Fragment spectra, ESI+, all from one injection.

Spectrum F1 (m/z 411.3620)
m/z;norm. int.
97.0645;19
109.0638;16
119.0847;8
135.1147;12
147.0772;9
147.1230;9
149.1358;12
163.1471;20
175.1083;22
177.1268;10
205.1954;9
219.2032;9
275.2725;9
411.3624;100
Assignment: Ion formula probably C29H47O+. Observed at 9.6 min.

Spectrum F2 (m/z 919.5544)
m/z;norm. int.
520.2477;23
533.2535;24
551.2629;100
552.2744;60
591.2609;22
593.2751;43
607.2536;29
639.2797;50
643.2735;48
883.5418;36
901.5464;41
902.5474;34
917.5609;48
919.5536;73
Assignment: C55H75N4O8+; most likely C55H74N4O8 as [M+H]+. No structure assigned. This scan alone may not settle the call. Observed at 9.5 min.
Peak formulas, by exact mass: 919.5536 = precursor | 901.5464 = C55H73N4O7+ (loss of H2O) | 643.2735 = C35H39N4O8+ | 639.2797 = C36H39N4O7+ | 607.2536 = C35H35N4O6+ | 593.2751 = C35H37N4O5+ | 591.2609 = C35H35N4O5+ | 552.2744 = C35H38NO5+ | 520.2477 = C34H34NO4+

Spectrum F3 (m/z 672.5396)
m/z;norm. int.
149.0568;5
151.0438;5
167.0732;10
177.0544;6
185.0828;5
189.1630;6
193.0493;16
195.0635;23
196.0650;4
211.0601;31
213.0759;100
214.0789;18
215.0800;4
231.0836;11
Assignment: Ion formula probably C38H74NO8+. Observed at 9.4 min.
Peak formulas, by exact mass: 213.0759 = C10H13O5+ | 211.0601 = C10H11O5+ | 193.0493 = C10H9O4+ | 189.1630 = C14H21+ | 177.0544 = C10H9O3+ | 167.0732 = C12H9N+•

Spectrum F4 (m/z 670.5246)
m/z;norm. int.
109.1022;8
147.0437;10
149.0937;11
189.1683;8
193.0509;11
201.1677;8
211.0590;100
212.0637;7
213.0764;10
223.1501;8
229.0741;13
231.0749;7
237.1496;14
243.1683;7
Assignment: Ion formula probably C38H72NO8+. This scan alone may not settle the call. Observed at 9.4 min.
Peak formulas, by exact mass: 229.0741 = C13H11NO3+• | 213.0764 = C10H13O5+ | 211.0590 = C10H11O5+ | 147.0437 = C9H7O2+
Possible structures for C38H68O8 [M+NH4]+ (probability): CCCCCCCCCCCCC(O)C1CCC(C(O)CCC2CC(CCCCCC(O)CC3=CC(C)OC3=O)OC(C)(C)O2)O1: 0.10 | CCCCCCCCCCCCC(O)C1CCC(C(O)CCCC2OC(C)(C)OC2CCCCCC(O)CC2=CC(C)OC2=O)O1: 0.09 | CCCCCCCCCCCCCCC(O)C1CC(O)C(C2CCC(CCCCCC(O)CC3=CC(C)OC3=O)OC(C)(C)O2)O1: 0.03 | CCCCCCCCCCCCC1OC(C)(C)OC1CCC(O)C1CCC(CC(O)CCCCCC(O)CC2=CC(C)OC2=O)O1: 0.03 | CCCCCCCCCCCCC(O)C1CCC(C(O)CCC(O)C2CCC(CCCCCCC(O)CC3=CC(C)OC3=O)O2)O1: 0.03 | other: 0.72

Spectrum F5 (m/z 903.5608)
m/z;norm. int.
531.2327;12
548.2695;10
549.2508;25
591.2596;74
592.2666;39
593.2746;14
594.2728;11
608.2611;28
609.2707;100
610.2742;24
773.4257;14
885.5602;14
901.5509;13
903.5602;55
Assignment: C55H75N4O7+; most likely C55H74N4O7 as [M+H]+. No structure assigned. Class: Tetrapyrroles and derivatives. Observed at 10.0 min.
Peak formulas, by exact mass: 903.5602 = precursor | 773.4257 = C47H57N4O6+ | 609.2707 = C35H37N4O6+ | 608.2611 = C37H38NO7+ | 593.2746 = C35H37N4O5+ | 592.2666 = C37H38NO6+ | 591.2596 = C35H35N4O5+ | 549.2508 = C33H33N4O4+

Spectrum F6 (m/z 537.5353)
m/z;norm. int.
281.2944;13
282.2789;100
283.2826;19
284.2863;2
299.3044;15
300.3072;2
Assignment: Tentatively N-[2-(hexadecanoylamino)ethyl]hexadecanamide, CCCCCCCCCCCCCCCC(=O)NCCNC(=O)CCCCCCCCCCCCCCC or a related isomer (C34H68N2O2, [M+H]+). Class: Fatty Acyls. Observed at 10.4 min.
Peak formulas, by exact mass: 299.3044 = C18H39N2O+ | 282.2789 = C18H36NO+ | 281.2944 = C18H37N2+
Possible structures for C34H68N2O2 [M+H]+ (probability): N-[2-(hexadecanoylamino)ethyl]hexadecanamide, CCCCCCCCCCCCCCCC(=O)NCCNC(=O)CCCCCCCCCCCCCCC: 0.68 | other: 0.32

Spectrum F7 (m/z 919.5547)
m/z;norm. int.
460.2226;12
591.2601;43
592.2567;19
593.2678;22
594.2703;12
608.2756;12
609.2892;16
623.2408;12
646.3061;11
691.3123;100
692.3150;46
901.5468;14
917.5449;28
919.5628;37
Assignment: Ion formula probably C55H75N4O8+. This scan alone may not settle the call. Observed at 9.8 min.
Peak formulas, by exact mass: 919.5628 = precursor | 901.5468 = C55H73N4O7+ (loss of H2O) | 691.3123 = C40H43N4O7+ | 646.3061 = C40H42N2O6+• | 623.2408 = C36H35N2O8+ | 609.2892 = C32H41N4O8+ | 608.2756 = C36H38N3O6+ | 592.2567 = C36H36N2O6+• | 591.2601 = C35H35N4O5+ | 460.2226 = C27H30N3O4+

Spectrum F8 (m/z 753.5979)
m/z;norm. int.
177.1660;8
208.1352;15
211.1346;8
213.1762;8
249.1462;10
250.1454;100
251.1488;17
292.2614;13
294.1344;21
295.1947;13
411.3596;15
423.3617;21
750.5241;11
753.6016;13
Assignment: Likely the lipid HexCer 37:4;O2 (C43H77NO8, [M+NH4]+). This scan alone may not settle the call. Observed at 9.4 min.
Peak formulas, by exact mass: 753.6016 = precursor | 411.3596 = C24H47N2O3+ | 294.1344 = C15H20NO5+ | 250.1454 = C17H18N2+•

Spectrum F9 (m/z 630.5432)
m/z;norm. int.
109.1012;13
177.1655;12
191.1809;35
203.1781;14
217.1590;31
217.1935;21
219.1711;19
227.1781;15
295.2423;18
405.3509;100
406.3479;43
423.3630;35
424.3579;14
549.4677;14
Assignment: Low-mass fragments fit 109.1012 C8H13+. Formula: undetermined. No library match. Observed at 10.1 min.

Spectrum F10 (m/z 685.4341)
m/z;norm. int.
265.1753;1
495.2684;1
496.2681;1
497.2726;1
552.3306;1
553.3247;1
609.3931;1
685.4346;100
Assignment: Ion formula probably C42H63NaO4P+. Another ion of the same compound would help confirm this. Observed at 10.3 min.

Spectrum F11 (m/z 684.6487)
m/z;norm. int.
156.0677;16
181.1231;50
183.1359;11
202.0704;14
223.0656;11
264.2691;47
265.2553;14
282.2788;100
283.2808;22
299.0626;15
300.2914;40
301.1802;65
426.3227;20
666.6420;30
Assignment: C42H86NO5+; most likely C42H85NO5 as [M+H]+. No structure assigned. Observed at 9.3 min.

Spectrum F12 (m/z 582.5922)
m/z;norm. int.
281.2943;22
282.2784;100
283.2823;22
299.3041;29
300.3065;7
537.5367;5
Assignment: C36H76N3O2+; most likely C36H72N2O2 as [M+NH4]+. No structure assigned. Observed at 10.4 min.
Peak formulas, by exact mass: 537.5367 = C34H69N2O2+ (loss of C2H7N) | 299.3041 = C18H39N2O+ | 282.2784 = C18H36NO+ | 281.2943 = C18H37N2+
Possible structures for C36H72N2O2 [M+NH4]+ (probability): N-[2-(hexadecanoylamino)ethyl]octadecanamide, CCCCCCCCCCCCCCCCCC(=O)NCCNC(=O)CCCCCCCCCCCCCCC: 0.48 | other: 0.52

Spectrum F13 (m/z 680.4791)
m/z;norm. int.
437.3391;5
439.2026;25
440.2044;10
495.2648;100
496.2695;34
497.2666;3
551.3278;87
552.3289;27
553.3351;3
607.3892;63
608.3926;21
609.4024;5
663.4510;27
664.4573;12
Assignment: Likely Tris(2,4-di-tert-butylphenyl)phosphate, CC(C)(C)c1ccc(OP(=O)(Oc2ccc(C(C)(C)C)cc2C(C)(C)C)Oc2ccc(C(C)(C)C)cc2C(C)(C)C)c(C(C)(C)C)c1 (C42H63O4P, [M+NH4]+). Class: Organic phosphoric acids and derivatives. Observed at 10.3 min.
Peak formulas, by exact mass: 663.4510 = C42H64O4P+ (loss of NH3) | 607.3892 = C38H56O4P+ (loss of C4H11N) | 551.3278 = C34H48O4P+ | 495.2648 = C30H40O4P+ | 439.2026 = C26H32O4P+
Possible structures for C42H63O4P [M+NH4]+ (probability): Tris(2,4-di-tert-butylphenyl)phosphate, CC(C)(C)c1ccc(OP(=O)(Oc2ccc(C(C)(C)C)cc2C(C)(C)C)Oc2ccc(C(C)(C)C)cc2C(C)(C)C)c(C(C)(C)C)c1: 0.80 | other: 0.20

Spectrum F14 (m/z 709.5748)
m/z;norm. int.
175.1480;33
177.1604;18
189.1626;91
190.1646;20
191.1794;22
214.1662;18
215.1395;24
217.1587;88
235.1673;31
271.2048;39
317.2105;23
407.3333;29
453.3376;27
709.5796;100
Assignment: Ion formula probably C46H77O5+. Observed at 10.5 min.

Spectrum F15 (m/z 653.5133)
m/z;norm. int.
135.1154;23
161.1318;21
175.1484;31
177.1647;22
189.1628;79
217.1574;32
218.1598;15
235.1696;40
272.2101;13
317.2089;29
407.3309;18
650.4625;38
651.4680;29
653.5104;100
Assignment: C42H69O5+; most likely C42H68O5 as [M+H]+. No structure assigned. Observed at 9.3 min.

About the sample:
Sample origin: Atta texana
Mass spectrometer: maXis
Material: fungus garden
Extract: dichloromethane-methanol (2:1)
Method: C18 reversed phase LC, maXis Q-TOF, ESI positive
Setting: fungus garden layer C
Project: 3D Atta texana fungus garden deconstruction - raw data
